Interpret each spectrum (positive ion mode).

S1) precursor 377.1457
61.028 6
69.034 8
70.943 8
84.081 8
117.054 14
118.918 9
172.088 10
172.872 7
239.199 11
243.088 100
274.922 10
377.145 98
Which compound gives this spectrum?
Tentatively Riboflavin, Cc1cc2nc3c(=O)[nH]c(=O)nc-3n(CC(O)C(O)C(O)CO)c2cc1C (C17H20N4O6, [M+H]+). Likely class: Pteridines and derivatives. Elutes at 150 s.
Possible structures for C17H20N4O6 [M+H]+ (probability): Riboflavin, Cc1cc2nc3c(=O)[nH]c(=O)nc-3n(CC(O)C(O)C(O)CO)c2cc1C: 64%; Cc1ccc2c(nc3c(=O)[nH]c(=O)nc-3n2CC(O)C(O)C(O)CO)c1C: 7%; Cc1ccc2nc3c(=O)[nH]c(=O)nc-3n(CC(O)C(O)C(O)CO)c2c1C: 5%; other: 24%
Peaks: 61.028 C2H5O2+; 69.034 C4H5O+; 84.081 C5H10N+; 117.054 C5H9O3+; 243.088 C12H11N4O2+; 377.145 precursor

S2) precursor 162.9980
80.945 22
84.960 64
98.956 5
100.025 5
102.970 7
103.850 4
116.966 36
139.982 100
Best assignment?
Likely inorganic or metal-containing ion. Elutes at 151 s.

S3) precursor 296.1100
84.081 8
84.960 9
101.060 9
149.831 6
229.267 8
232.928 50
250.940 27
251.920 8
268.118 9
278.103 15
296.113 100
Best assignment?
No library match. No confident formula. Small ions: 101.060 C5H9O2+, 84.081 C5H10N+. Elutes at 151 s.

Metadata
Species: Rattus norvegicus
Instrument: Q Exactive
Preparation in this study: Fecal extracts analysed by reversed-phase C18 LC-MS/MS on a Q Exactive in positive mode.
Sample metadata: treatment: prebiotic diet; material: feces
Study: ONR Primary - Rat - fecal
Repository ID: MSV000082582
